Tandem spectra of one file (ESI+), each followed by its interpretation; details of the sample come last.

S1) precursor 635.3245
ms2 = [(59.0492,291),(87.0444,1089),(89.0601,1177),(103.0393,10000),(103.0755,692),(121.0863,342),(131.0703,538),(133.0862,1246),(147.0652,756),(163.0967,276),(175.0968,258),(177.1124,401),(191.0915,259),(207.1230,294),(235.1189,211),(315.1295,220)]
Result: Fragments with one fitting formula: 147.0652 C6H11O4+, 133.0862 C6H13O3+, 131.0703 C6H11O3+, 103.0755 C5H11O2+, 103.0393 C4H7O3+, 89.0601 C4H9O2+, 87.0444 C4H7O2+. Tentative formulas, best first: C25H51N2O16+ (score 0.28, explains 86%). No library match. Energy setting: 30.

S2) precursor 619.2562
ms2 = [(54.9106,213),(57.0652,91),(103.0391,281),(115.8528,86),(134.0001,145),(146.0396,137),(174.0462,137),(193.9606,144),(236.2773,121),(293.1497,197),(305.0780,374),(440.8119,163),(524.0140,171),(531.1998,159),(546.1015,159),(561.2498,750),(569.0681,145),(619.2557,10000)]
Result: Fragments with one fitting formula: 103.0391 C4H7O3+. Tentative formulas, best first: C31H38F3N4O4S+ (score 0.11, explains 59%). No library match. Energy setting: 30.

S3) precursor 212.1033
ms2 = [(114.0662,73,"C4H8N3O+ (loss of C5H6O2)"),(130.0501,69,"C5H8NO3+ (loss of C4H6N2)"),(142.0500,69,"C6H8NO3+ (loss of C3H6N2)"),(164.0820,76,"C8H10N3O+ (loss of CH4O2)"),(171.0092,54),(188.9802,147),(189.0059,107),(189.0196,192),(194.0927,823,"C9H12N3O2+ (loss of H2O)"),(195.1227,105),(212.1030,10000,"C9H14N3O3+ (precursor)")]
Result: Ion formula probably C9H14N3O3+. Energy setting: 15.

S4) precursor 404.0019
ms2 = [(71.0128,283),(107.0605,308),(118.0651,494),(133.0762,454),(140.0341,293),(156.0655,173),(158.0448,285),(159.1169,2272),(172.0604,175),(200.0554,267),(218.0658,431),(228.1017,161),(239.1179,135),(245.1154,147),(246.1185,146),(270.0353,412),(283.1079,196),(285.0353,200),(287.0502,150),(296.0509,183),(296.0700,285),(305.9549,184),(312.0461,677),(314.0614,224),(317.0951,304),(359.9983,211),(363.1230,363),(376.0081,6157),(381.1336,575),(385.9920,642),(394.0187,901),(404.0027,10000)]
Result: Neutral losses: H2O to 385.9920, CO to 376.0081. Fragments with one fitting formula: 159.1169 C12H15+, 133.0762 C8H9N2+, 118.0651 C8H8N+, 107.0605 C6H7N2+. Formula: undetermined. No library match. Energy setting: 20.

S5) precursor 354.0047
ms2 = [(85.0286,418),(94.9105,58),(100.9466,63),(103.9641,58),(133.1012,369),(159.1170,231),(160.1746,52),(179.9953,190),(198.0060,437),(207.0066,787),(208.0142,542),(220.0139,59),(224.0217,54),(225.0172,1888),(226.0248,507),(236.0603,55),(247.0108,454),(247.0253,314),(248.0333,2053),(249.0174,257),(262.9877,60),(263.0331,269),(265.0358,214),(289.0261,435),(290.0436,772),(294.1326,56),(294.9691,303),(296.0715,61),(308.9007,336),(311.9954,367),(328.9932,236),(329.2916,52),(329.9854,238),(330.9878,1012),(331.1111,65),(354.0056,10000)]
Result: Neutral losses: C2H2O to 311.9954. Fragments with one fitting formula: 133.1012 C10H13+, 85.0286 C4H5O2+. Formula: undetermined. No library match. Energy setting: 20.

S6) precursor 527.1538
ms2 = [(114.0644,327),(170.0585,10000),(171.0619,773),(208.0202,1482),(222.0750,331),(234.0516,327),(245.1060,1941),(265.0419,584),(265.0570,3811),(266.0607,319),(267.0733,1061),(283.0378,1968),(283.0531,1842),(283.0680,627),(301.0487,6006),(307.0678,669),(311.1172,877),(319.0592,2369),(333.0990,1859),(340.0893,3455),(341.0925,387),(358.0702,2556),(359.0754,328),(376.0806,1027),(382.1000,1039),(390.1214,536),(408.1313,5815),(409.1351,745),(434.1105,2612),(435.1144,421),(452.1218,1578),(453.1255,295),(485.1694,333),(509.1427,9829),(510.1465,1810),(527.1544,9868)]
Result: Neutral losses: H2O to 509.1427, C2H5NO2 to 452.1218. Formula: undetermined. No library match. Energy setting: 25.

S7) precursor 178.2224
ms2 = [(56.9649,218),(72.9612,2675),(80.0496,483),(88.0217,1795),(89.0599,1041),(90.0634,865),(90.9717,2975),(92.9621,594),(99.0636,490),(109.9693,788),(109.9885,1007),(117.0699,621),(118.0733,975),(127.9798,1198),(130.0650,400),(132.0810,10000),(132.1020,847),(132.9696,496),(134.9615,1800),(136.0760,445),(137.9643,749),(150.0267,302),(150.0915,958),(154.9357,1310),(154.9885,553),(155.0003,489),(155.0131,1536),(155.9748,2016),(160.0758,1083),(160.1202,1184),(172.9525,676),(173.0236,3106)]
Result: Formula: undetermined. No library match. Energy setting: 20.

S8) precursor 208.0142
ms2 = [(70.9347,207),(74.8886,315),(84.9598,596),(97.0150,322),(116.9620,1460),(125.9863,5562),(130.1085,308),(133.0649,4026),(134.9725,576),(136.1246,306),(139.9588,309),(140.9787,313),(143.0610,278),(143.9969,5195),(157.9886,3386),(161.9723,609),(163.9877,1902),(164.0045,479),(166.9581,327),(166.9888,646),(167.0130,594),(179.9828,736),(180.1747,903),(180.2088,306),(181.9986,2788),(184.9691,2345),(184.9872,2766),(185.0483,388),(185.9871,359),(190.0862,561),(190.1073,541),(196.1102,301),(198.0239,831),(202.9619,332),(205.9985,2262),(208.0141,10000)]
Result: Neutral losses: C2H4 to 179.9828, C2H6O to 161.9723. Formula: undetermined. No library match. Energy setting: 10.

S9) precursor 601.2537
ms2 = [(50.9349,447),(90.1157,338),(93.8578,330),(113.1156,255),(113.9804,430,"CHNNaO4+"),(184.2231,253),(256.7243,449),(283.1334,498,"C18H19O3+"),(285.0914,571,"C20H13O2+"),(287.0885,1564),(287.1069,823,"C20H15O2+"),(305.1165,3899),(315.1304,2815),(331.0967,1394,"C21H15O4+"),(339.2773,509),(349.1056,10000,"C19H18NaO5+"),(372.1567,581,"C22H23NNaO3+"),(398.1338,562),(403.1155,792,"C22H20NaO6+"),(415.1647,514),(416.1475,3538,"C23H23NNaO5+"),(441.1466,474),(459.1532,2712,"C24H24N2NaO6+"),(460.1373,1636,"C24H23NNaO7+"),(472.2117,479,"C29H30NO5+"),(472.5368,426),(473.1947,1467,"C27H30NaO6+"),(514.9053,458),(539.2521,976,"C31H36N2NaO5+ (loss of CH2O3)"),(540.2366,478,"C31H35NNaO6+ (loss of CH3NO2)"),(557.2635,2460,"C31H38N2NaO6+ (loss of CO2)"),(565.2275,493),(583.2411,2612,"C32H36N2NaO7+ (loss of H2O)"),(584.2265,1333,"C32H35NNaO8+ (loss of NH3)"),(601.2526,9619,"C32H38N2NaO8+ (precursor)")]
Result: Tentatively Benzoylecgonine, CN1C2CCC1C(C(=O)O)C(OC(=O)c1ccccc1)C2 or a related isomer (C16H19NO4, [2M+Na]+). Another ion of the same compound would help confirm this. Energy setting: 30.

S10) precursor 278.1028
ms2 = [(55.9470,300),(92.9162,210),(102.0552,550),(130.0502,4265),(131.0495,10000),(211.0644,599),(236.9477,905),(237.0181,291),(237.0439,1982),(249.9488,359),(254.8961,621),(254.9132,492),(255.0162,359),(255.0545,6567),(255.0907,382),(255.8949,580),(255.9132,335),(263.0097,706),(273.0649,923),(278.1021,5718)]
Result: Fragments with one fitting formula: 130.0502 C5H8NO3+, 102.0552 C4H8NO2+. Formula: undetermined. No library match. Energy setting: 10.

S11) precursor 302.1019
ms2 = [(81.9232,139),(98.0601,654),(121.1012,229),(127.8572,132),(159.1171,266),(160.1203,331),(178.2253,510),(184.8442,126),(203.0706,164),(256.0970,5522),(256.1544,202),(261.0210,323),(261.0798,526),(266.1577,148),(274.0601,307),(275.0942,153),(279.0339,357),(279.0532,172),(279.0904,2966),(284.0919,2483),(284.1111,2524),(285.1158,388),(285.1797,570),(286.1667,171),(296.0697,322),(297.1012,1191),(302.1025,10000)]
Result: Neutral losses: H2O to 284.0919, CH2O2 to 256.0970. Fragments with one fitting formula: 98.0601 C5H8NO+. Formula: undetermined. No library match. Energy setting: 10.

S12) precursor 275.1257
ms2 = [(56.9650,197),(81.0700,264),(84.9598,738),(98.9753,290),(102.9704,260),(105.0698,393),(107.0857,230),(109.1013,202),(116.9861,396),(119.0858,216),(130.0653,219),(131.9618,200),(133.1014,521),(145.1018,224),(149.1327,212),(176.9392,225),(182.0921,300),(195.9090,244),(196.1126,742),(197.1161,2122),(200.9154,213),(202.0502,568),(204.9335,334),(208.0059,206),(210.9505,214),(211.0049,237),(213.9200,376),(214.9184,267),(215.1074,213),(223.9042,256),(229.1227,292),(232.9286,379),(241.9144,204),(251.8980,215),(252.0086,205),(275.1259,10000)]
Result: Ion formula probably C14H20NaO4+. Energy setting: 30.

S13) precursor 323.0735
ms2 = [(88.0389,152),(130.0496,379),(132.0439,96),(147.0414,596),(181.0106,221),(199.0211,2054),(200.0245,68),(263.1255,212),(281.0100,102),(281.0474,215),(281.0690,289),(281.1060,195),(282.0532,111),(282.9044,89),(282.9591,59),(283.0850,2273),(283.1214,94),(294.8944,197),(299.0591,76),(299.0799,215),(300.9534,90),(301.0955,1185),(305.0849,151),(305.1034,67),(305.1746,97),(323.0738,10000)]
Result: Neutral losses: C6H8O6 to 147.0414. Fragments with one fitting formula: 130.0496 C5H8NO3+. Formula: undetermined. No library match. Energy setting: 10.

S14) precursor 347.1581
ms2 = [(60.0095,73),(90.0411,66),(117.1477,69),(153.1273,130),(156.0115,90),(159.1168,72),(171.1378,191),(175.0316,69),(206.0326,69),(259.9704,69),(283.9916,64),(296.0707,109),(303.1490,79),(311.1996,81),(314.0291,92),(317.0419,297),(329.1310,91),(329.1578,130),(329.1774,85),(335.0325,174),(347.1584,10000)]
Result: Fragments with one fitting formula: 171.1378 C10H19O2+, 159.1168 C12H15+, 153.1273 C10H17O+. Formula: undetermined. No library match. Energy setting: 10.

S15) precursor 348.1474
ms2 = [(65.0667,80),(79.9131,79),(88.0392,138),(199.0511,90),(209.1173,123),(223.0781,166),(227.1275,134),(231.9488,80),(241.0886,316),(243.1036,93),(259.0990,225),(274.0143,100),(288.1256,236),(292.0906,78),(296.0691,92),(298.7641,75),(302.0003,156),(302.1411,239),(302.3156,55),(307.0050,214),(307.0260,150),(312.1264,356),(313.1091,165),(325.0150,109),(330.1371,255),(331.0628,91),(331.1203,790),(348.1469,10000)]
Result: Ion formula C15H26NO6S+; adduct and structure open. This scan alone may not settle the call. Energy setting: 10.

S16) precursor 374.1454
ms2 = [(181.0863,10000,"C10H13O3+"),(333.0937,552),(351.1039,1387)]
Result: Likely formula C16H20O9 ([M+NH4]+, ion C16H24NO9+). This scan alone may not settle the call. Energy setting: 10.

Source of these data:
Organism listed for the study: Homo sapiens
Data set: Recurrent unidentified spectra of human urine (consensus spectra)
